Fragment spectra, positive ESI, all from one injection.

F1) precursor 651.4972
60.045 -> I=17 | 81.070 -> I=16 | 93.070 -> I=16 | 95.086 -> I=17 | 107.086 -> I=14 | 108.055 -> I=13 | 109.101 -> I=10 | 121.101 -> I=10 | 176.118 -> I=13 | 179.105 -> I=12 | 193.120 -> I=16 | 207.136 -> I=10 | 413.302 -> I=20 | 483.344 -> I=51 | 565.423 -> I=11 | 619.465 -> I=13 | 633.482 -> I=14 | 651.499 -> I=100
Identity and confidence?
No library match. Formula: undetermined. By mass alone: 109.101 C8H13+, 107.086 C8H11+, 95.086 C7H11+, 93.070 C7H9+, 81.070 C6H9+. tR 7.9 min.

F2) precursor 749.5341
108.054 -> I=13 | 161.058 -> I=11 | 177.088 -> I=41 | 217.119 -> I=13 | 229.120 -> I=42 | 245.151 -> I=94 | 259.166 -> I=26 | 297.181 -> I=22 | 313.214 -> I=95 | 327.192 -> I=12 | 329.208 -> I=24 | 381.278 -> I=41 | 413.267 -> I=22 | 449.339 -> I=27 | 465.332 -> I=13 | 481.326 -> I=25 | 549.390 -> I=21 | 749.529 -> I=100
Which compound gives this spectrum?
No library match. Formula: undetermined. tR 7.9 min.

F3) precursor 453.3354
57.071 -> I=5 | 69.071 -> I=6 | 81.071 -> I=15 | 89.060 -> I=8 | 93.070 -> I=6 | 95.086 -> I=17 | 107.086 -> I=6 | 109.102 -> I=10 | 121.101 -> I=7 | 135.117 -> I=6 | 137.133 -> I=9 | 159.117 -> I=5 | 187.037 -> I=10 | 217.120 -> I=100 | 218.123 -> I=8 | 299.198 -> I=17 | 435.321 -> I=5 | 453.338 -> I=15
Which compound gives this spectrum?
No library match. Formula: undetermined. By mass alone: 137.133 C10H17+, 135.117 C10H15+, 109.102 C8H13+, 107.086 C8H11+, 95.086 C7H11+, 93.070 C7H9+, 89.060 C4H9O2+, 81.071 C6H9+, 69.071 C5H9+. tR 7.9 min.

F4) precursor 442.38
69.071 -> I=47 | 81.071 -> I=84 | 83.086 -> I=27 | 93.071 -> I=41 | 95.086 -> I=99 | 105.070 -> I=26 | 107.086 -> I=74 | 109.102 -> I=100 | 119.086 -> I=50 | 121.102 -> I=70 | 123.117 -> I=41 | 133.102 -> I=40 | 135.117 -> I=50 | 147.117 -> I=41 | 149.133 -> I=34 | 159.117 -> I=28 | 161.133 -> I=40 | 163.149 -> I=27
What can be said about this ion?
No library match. Formula: undetermined. By mass alone: 163.149 C12H19+, 161.133 C12H17+, 159.117 C12H15+, 149.133 C11H17+, 147.117 C11H15+, 135.117 C10H15+, 123.117 C9H15+, 119.086 C9H11+, 109.102 C8H13+, 107.086 C8H11+, 105.070 C8H9+, 95.086 C7H11+, 93.071 C7H9+, 83.086 C6H11+, 81.071 C6H9+. tR 8.0 min.

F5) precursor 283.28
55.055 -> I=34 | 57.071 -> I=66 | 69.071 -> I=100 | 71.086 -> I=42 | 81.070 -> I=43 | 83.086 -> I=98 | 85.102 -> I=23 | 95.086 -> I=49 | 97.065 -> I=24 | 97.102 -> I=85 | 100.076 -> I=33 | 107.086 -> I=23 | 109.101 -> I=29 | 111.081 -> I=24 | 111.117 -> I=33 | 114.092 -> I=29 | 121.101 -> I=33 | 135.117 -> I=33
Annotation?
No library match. Formula: undetermined. By mass alone: 83.086 C6H11+, 81.070 C6H9+, 71.086 C5H11+, 69.071 C5H9+. tR 7.9 min.

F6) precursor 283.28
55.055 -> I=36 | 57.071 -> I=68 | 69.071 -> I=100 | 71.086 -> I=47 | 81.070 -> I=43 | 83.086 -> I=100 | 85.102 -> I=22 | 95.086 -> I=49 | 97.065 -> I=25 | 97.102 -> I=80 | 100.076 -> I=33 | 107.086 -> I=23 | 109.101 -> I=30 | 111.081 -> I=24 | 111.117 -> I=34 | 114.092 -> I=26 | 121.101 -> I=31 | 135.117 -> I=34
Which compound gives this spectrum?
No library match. Formula: undetermined. By mass alone: 83.086 C6H11+, 81.070 C6H9+, 71.086 C5H11+, 69.071 C5H9+. tR 8.0 min.

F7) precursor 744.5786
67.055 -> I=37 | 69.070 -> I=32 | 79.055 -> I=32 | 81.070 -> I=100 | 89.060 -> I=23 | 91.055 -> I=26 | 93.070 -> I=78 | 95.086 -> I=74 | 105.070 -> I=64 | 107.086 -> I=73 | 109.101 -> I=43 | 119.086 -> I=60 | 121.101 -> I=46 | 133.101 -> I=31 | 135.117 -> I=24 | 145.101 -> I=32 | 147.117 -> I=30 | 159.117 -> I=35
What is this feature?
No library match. Formula: undetermined. By mass alone: 159.117 C12H15+, 147.117 C11H15+, 145.101 C11H13+, 135.117 C10H15+, 119.086 C9H11+, 109.101 C8H13+, 107.086 C8H11+, 105.070 C8H9+, 95.086 C7H11+, 93.070 C7H9+, 91.055 C7H7+, 89.060 C4H9O2+, 81.070 C6H9+, 79.055 C6H7+, 69.070 C5H9+, 67.055 C5H7+. Commonly read as 91.055 (benzyl or tropylium), 89.060 (polyethylene glycol unit), though other structures fit. tR 7.9 min.

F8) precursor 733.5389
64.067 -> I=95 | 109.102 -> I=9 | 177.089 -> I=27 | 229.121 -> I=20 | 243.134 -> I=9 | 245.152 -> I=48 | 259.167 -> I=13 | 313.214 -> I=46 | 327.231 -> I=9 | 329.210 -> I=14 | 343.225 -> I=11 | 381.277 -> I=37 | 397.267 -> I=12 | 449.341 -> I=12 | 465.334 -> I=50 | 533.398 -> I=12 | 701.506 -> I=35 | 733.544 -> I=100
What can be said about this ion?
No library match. Formula: undetermined. By mass alone: 109.102 C8H13+. tR 7.9 min.

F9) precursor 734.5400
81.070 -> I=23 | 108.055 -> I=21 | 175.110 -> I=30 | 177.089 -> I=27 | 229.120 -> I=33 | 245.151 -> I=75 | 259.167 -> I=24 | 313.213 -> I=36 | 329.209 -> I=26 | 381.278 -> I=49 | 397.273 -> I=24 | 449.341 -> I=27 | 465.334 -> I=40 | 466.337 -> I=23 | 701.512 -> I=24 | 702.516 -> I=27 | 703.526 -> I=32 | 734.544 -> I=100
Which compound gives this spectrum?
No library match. Formula: undetermined. By mass alone: 81.070 C6H9+. tR 7.9 min.

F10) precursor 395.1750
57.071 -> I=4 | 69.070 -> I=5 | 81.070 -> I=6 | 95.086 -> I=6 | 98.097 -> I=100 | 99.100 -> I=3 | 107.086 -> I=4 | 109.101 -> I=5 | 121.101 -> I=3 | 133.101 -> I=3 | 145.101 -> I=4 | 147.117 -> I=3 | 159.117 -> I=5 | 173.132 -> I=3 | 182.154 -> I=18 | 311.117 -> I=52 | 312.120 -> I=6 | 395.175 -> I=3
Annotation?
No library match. Formula: undetermined. By mass alone: 159.117 C12H15+, 98.097 C6H12N+, 95.086 C7H11+, 81.070 C6H9+. tR 8.0 min.

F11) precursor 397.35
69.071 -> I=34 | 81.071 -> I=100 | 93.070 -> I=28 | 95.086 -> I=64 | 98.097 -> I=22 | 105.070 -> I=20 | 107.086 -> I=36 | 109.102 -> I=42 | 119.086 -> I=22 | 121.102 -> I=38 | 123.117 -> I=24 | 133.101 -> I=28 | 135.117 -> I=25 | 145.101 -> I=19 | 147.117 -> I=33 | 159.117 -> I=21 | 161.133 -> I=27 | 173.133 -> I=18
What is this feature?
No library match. Formula: undetermined. By mass alone: 173.133 C13H17+, 161.133 C12H17+, 159.117 C12H15+, 147.117 C11H15+, 145.101 C11H13+, 135.117 C10H15+, 123.117 C9H15+, 119.086 C9H11+, 109.102 C8H13+, 107.086 C8H11+, 105.070 C8H9+, 98.097 C6H12N+, 95.086 C7H11+, 93.070 C7H9+, 81.071 C6H9+. tR 7.9 min.

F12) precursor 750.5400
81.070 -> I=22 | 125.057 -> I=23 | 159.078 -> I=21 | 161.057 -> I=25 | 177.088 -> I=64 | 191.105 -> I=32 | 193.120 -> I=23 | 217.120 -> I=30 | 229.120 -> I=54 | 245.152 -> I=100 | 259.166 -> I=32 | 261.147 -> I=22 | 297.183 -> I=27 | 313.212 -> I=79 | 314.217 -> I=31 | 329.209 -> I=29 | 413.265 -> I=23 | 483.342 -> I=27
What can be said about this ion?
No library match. Formula: undetermined. By mass alone: 81.070 C6H9+. tR 7.9 min.

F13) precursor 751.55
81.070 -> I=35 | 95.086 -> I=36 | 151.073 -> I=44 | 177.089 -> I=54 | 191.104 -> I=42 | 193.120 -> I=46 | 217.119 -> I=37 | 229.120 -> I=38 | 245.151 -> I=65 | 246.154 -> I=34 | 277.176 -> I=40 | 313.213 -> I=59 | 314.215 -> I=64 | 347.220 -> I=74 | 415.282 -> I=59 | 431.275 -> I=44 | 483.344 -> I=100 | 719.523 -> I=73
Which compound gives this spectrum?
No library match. Formula: undetermined. By mass alone: 95.086 C7H11+, 81.070 C6H9+. tR 7.9 min.

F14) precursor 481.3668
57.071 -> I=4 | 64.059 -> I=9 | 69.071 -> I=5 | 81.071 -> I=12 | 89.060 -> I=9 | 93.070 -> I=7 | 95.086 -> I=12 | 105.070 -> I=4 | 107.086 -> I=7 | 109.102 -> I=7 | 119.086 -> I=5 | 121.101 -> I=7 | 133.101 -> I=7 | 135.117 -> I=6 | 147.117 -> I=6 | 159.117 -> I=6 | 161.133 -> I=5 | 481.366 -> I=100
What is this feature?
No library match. Formula: undetermined. By mass alone: 161.133 C12H17+, 159.117 C12H15+, 147.117 C11H15+, 135.117 C10H15+, 119.086 C9H11+, 109.102 C8H13+, 107.086 C8H11+, 105.070 C8H9+, 95.086 C7H11+, 93.070 C7H9+, 89.060 C4H9O2+. Commonly read as 89.060 (polyethylene glycol unit), though other structures fit. tR 8.0 min.

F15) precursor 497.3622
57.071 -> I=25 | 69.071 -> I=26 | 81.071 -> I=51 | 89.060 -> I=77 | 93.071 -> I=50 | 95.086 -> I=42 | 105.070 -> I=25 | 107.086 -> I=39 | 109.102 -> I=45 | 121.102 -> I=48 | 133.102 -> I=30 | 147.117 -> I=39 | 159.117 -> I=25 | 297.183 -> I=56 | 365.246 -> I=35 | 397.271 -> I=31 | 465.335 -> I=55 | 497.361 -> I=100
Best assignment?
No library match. Formula: undetermined. By mass alone: 159.117 C12H15+, 147.117 C11H15+, 109.102 C8H13+, 107.086 C8H11+, 105.070 C8H9+, 95.086 C7H11+, 93.071 C7H9+, 89.060 C4H9O2+, 81.071 C6H9+. Commonly read as 89.060 (polyethylene glycol unit), though other structures fit. tR 7.9 min.

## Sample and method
Organism or sample type: Euphorbiaceae
Mass spectrometer: Q-Exactive Plus
Study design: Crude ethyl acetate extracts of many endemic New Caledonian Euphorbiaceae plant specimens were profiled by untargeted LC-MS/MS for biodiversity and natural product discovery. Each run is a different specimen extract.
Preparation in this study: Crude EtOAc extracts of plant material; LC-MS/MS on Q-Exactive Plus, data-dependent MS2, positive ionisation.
Setting: New Caledonia
Material: plant crude extract
Extract: ethyl acetate
Method: Q-Exactive Plus, ddMS2, positive mode
Dataset: New Caledonian Euphorbiaceae part2
MassIVE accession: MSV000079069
